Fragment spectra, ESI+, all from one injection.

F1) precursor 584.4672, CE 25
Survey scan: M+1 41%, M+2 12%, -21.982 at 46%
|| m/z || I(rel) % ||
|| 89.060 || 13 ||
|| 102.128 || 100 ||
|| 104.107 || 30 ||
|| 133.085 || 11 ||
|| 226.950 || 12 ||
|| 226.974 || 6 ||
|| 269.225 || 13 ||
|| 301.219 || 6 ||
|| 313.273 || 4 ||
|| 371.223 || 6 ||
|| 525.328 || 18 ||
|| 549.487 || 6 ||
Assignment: Fragments with one fitting formula: 104.107 C5H14NO+, 102.128 C6H16N+, 89.060 C4H9O2+. Often a marker: 104.107 (choline); isomers are possible. Formula: undetermined. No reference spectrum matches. Observed at 3.6 min.

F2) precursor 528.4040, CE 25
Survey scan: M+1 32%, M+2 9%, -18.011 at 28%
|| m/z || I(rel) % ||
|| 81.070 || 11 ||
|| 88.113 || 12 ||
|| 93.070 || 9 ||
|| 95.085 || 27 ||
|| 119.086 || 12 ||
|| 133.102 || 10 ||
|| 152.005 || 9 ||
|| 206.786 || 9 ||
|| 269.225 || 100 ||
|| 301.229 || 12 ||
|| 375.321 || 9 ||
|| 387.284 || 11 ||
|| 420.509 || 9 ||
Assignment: Best ion formula, uncertain: C33H54NO4+. Observed at 3.6 min.

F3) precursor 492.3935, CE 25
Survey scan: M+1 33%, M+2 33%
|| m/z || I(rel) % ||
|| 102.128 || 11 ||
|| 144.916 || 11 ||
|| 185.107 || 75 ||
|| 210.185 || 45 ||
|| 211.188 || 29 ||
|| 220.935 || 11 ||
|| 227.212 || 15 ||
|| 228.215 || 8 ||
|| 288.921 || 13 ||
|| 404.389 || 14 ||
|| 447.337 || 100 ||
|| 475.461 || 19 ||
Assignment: Losses from the precursor: C2H7N to 447.337. Fragments with one fitting formula: 102.128 C6H16N+. Formula candidates: C32H50N3O+ (score 0.39, explains 61%). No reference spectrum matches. Observed at 3.6 min.

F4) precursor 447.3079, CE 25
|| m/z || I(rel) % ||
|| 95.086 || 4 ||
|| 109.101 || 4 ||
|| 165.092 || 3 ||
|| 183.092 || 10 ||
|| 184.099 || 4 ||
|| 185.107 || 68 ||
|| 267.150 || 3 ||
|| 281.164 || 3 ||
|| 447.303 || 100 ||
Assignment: Fragments with one fitting formula: 109.101 C8H13+, 95.086 C7H11+. Formula: undetermined. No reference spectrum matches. The spectrum may be mixed. Observed at 3.6 min.

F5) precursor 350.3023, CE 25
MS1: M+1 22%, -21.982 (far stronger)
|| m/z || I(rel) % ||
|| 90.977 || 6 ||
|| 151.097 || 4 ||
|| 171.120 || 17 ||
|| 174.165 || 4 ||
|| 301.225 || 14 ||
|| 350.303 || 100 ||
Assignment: Composition C20H41NNaO2+; not identified further. Another ion of the same compound would help confirm this. Observed at 3.7 min.

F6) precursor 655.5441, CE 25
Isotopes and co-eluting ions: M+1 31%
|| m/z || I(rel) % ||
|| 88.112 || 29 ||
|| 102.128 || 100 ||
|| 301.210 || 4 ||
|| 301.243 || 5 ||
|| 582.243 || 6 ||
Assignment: Fragments with one fitting formula: 102.128 C6H16N+, 88.112 C5H14N+. Formula: undetermined. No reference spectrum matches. Observed at 3.8 min.

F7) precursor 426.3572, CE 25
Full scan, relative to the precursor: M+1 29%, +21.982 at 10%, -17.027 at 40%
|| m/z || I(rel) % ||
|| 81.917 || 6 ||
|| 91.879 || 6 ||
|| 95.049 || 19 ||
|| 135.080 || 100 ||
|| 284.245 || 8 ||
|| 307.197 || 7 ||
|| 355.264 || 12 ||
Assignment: Best ion formula, uncertain: C25H48NO4+. (p = 0.72). Observed at 4.0 min.
Peaks:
  135.080 = C9H11O+
  95.049 = C6H7O+

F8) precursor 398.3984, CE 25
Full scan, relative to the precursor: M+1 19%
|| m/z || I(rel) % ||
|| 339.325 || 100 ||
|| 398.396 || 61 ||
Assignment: Formula candidates: C25H52NO2+ (score 0.85, explains 75%). If right, neutral C25H51NO2, [M+H]+. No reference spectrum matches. Observed at 4.1 min.

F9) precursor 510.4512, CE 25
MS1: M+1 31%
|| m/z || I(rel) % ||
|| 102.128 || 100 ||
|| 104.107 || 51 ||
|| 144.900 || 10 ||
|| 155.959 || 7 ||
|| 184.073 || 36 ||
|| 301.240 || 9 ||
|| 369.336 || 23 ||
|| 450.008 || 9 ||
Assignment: Fragments with one fitting formula: 104.107 C5H14NO+, 102.128 C6H16N+. Often a marker: 104.107 (choline); isomers are possible. Formula: undetermined. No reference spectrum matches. Observed at 4.1 min.

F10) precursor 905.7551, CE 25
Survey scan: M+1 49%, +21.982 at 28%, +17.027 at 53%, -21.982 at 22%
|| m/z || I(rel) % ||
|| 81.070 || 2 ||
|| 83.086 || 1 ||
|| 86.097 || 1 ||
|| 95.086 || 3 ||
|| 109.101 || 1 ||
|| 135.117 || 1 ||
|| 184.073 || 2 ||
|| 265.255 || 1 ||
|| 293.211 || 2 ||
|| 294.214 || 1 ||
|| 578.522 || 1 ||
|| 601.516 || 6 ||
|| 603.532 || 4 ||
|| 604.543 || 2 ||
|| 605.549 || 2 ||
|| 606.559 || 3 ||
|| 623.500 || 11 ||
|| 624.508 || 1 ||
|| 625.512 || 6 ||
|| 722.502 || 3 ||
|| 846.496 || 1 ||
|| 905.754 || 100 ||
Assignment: Best ion formula, uncertain: C57H102NaO6+. Observed at 4.1 min.
Peaks:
  905.754 = C57H102NaO6+ precursor
  624.508 = C39H69NaO4+•
  623.500 = C39H68NaO4+
  603.532 = C37H72NaO4+
  601.516 = C37H70NaO4+
  293.211 = C18H29O3+
  184.073 = C9H12O4+•
  135.117 = C10H15+
  109.101 = C8H13+
  95.086 = C7H11+
  83.086 = C6H11+
  81.070 = C6H9+

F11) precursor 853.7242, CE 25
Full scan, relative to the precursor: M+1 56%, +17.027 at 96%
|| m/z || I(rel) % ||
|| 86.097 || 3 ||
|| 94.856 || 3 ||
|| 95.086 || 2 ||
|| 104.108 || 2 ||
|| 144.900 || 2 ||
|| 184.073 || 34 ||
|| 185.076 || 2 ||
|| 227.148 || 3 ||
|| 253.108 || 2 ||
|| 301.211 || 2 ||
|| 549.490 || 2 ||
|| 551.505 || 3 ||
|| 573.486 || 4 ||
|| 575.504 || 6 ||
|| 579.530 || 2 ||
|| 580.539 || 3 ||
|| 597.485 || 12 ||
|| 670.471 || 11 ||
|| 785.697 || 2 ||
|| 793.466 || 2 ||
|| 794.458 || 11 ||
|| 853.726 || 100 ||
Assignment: Fragments with one fitting formula: 95.086 C7H11+, 86.097 C5H12N+. Formula: undetermined. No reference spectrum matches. Observed at 4.2 min.

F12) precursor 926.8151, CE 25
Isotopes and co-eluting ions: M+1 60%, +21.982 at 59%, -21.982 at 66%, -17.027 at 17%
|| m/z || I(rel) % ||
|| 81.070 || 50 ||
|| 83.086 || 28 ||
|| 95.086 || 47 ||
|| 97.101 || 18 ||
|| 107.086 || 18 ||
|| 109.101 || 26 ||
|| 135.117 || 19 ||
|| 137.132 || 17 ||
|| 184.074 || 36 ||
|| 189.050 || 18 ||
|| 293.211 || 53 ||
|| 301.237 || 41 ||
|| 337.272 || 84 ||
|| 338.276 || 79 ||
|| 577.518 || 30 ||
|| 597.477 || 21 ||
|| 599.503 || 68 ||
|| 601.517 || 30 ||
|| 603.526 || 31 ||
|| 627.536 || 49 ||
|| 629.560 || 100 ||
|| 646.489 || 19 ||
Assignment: Fragments with one fitting formula: 137.132 C10H17+, 135.117 C10H15+, 109.101 C8H13+, 107.086 C8H11+, 97.101 C7H13+, 95.086 C7H11+, 83.086 C6H11+, 81.070 C6H9+. Formula: undetermined. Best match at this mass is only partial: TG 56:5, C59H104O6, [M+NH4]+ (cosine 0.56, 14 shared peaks). Observed at 4.2 min.

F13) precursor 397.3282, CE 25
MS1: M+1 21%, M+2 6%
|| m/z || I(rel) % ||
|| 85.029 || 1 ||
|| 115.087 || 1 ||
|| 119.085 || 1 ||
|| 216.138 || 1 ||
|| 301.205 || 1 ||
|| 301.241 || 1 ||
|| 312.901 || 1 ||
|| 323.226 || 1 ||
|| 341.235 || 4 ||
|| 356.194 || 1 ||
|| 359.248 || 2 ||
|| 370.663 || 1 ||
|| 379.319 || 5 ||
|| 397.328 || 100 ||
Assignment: Losses from the precursor: H2O to 379.319. Fragments with one fitting formula: 119.085 C9H11+, 115.087 C5H11N2O+, 85.029 C4H5O2+. Formula: undetermined. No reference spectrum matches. Observed at 4.3 min.

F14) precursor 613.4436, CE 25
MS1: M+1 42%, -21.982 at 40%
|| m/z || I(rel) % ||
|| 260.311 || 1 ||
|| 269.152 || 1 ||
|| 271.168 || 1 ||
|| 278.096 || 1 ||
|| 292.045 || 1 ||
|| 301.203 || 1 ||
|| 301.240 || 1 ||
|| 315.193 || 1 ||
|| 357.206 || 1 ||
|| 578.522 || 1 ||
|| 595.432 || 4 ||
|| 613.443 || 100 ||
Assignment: Best ion formula, uncertain: C36H62NaO6+. (p = 0.62). Observed at 4.3 min.
Peaks:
  613.443 = C36H62NaO6+ precursor
  595.432 = C36H60NaO5+
  357.206 = C20H30NaO4+
  315.193 = C18H28NaO3+
  271.168 = C16H24NaO2+
  269.152 = C16H22NaO2+

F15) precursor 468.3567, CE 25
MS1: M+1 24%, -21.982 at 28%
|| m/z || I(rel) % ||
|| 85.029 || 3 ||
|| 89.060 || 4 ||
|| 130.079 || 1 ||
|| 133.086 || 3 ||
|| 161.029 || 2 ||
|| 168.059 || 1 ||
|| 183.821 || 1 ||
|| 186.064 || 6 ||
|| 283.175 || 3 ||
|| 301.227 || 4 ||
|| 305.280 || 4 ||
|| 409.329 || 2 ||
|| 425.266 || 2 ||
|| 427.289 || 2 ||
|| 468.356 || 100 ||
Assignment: Fragments with one fitting formula: 89.060 C4H9O2+, 85.029 C4H5O2+. Often a marker: 89.060 (polyethylene glycol unit); isomers are possible. Formula: undetermined. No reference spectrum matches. Observed at 4.4 min.

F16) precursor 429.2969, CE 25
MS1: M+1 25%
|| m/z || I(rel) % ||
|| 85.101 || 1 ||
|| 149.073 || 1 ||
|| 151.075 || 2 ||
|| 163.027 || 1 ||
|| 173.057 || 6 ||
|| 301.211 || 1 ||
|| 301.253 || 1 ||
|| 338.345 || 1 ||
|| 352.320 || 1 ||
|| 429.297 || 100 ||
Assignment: Best ion formula, uncertain: C25H42NaO4+. (p = 0.59). Observed at 4.5 min.
Peaks:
  429.297 = C25H42NaO4+ precursor
  301.253 = C21H33O+
  173.057 = C9H10NaO2+
  151.075 = C9H11O2+
  85.101 = C6H13+

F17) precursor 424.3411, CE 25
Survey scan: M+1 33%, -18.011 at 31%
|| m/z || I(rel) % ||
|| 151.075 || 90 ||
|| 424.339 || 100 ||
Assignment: Formula candidates: C25H46NO4+ (score 0.68, explains 47%). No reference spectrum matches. Observed at 4.5 min.

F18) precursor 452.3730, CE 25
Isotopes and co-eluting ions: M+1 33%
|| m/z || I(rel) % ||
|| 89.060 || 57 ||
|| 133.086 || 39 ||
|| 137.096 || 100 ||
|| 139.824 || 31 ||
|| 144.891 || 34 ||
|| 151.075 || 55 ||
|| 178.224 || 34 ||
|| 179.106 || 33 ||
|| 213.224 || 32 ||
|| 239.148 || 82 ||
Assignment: Best ion formula, uncertain: C27H50NO4+. (p = 0.50). Observed at 4.5 min.
Peaks:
  151.075 = C9H11O2+
  137.096 = C9H13O+

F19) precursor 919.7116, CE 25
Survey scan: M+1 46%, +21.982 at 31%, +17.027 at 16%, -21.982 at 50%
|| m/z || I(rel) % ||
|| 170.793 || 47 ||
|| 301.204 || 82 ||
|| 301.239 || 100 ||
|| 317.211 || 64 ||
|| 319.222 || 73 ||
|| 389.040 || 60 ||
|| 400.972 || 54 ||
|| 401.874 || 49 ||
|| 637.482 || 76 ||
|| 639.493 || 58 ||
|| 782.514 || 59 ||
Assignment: Best ion formula, uncertain: C57H100KO6+. Another ion of the same compound would help confirm this. Observed at 4.7 min.

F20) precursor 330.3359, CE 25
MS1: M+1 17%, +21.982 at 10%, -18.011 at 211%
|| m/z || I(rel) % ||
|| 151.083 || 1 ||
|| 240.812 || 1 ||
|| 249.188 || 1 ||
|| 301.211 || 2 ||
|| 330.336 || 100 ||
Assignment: Best ion formula, uncertain: C20H44NO2+. Observed at 4.7 min.

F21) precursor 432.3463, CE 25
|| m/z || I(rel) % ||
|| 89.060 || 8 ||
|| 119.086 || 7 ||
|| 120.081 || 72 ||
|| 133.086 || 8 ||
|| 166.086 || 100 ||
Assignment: [M+H]+ of C27H45NO3; a weak lead is N-Stearoyl phenylalanine, CCCCCCCCCCCCCCCCCC(=O)NC(Cc1ccccc1)C(=O)O or something close to it. (p = 0.69). Observed at 5.0 min.
Peaks:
  166.086 = C9H12NO2+
  120.081 = C8H10N+
  119.086 = C9H11+
Chance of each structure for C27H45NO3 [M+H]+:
  69% N-Stearoyl phenylalanine, CCCCCCCCCCCCCCCCCC(=O)NC(Cc1ccccc1)C(=O)O
  31% none of these

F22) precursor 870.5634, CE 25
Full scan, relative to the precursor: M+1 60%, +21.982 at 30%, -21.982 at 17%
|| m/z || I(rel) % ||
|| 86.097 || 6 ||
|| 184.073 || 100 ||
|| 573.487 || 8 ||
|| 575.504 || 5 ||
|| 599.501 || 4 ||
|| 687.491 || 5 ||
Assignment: A weak lead: PC 42:10;O, C50H80NO9P, [M+H]+. (p = 0.58). Observed at 5.1 min.
Peaks:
  687.491 = C45H68O3P+
  575.504 = C37H67O4+
  573.487 = C37H65O4+
  184.073 = C5H15NO4P+
  86.097 = C5H12N+

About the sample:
Species: Mus musculus
MS platform: Thermo Q Exactive Plus Orbitrap
Study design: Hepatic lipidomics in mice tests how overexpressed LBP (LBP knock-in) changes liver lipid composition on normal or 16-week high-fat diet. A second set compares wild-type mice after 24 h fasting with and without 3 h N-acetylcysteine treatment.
Method: positive mode, reversed phase C18
Genotype: wild type
Time: 3 h NAC
Material: liver
Treatment: 24 h fasting then N-acetylcysteine
Title: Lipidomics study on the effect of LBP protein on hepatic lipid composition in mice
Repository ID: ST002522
